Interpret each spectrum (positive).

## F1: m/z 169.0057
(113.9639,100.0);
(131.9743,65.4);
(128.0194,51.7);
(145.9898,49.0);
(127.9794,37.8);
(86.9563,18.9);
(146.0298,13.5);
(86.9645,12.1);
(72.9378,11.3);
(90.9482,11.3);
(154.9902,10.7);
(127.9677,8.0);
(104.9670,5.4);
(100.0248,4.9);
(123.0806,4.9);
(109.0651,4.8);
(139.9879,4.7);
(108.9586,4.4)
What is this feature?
Reads as iron adduct ion (FeC5H9N2O+). (p = 0.95). Eluted at 1.0 min.

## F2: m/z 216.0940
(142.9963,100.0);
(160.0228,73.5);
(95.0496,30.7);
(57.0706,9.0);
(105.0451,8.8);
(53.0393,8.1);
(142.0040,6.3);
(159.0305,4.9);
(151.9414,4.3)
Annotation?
No confident match or formula. Eluted at 1.5 min.

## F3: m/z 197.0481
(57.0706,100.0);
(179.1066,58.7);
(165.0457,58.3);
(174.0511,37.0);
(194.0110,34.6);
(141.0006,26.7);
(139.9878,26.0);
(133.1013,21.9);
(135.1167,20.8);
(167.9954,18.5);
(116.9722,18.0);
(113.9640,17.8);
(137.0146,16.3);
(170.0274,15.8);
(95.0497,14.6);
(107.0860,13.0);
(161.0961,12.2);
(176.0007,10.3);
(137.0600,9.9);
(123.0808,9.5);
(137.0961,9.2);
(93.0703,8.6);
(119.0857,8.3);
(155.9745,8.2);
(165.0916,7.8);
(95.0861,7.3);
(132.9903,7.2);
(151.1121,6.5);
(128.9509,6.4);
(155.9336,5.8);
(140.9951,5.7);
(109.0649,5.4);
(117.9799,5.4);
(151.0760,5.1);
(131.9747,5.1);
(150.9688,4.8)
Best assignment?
No annotation. Eluted at 1.7 min.

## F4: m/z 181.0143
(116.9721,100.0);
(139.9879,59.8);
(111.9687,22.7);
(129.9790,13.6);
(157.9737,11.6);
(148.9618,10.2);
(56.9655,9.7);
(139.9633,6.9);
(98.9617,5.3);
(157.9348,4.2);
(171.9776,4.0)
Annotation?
Likely inorganic or metal-containing ion. (p = 0.80). Eluted at 1.0 min.

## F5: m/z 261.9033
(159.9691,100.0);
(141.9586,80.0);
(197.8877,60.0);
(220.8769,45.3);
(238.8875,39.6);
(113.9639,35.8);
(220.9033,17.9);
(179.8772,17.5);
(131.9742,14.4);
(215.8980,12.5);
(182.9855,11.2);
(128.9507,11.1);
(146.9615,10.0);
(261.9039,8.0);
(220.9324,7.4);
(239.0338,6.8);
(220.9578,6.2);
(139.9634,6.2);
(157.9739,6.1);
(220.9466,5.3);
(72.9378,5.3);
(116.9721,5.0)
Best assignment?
Likely inorganic or metal-containing ion. (p = 0.65). Eluted at 2.2 min.

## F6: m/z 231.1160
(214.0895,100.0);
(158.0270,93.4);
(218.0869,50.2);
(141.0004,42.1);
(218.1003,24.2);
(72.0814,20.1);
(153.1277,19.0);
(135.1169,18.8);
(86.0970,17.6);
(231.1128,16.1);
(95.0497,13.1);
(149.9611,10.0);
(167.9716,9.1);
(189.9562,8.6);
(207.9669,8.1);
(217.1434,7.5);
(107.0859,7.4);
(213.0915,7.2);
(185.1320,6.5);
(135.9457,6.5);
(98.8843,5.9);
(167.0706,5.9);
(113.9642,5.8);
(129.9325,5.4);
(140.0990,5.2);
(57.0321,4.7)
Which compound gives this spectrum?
Ion formula probably C10H19N2O2S+. (p = 0.66). Eluted at 0.9 min.
Peak formulas, by exact mass: 72.0814 C4H10N+ | 86.0970 C5H12N+ | 95.0497 C6H7O+ | 107.0859 C8H11+ | 113.9642 C3NO2S+ | 135.1169 C10H15+ | 153.1277 C10H17O+ | 158.0270 C6H8NO2S+ | 214.0895 C10H16NO2S+

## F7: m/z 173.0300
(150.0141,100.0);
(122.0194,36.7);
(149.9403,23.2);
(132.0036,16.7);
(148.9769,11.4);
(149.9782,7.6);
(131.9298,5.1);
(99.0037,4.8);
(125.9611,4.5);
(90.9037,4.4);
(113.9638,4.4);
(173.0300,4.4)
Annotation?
Likely inorganic or metal-containing ion. This scan alone may not settle the call. (p = 0.75). Eluted at 0.9 min.

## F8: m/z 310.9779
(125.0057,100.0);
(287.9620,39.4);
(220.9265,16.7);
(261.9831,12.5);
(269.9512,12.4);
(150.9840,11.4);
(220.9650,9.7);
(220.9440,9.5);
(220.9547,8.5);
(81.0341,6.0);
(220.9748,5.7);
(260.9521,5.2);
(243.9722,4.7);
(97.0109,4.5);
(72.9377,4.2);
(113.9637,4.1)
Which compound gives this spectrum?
Likely inorganic or metal-containing ion. (p = 0.80). Eluted at 1.8 min.

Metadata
This injection: run type: blank; method: laboratory 8
Project: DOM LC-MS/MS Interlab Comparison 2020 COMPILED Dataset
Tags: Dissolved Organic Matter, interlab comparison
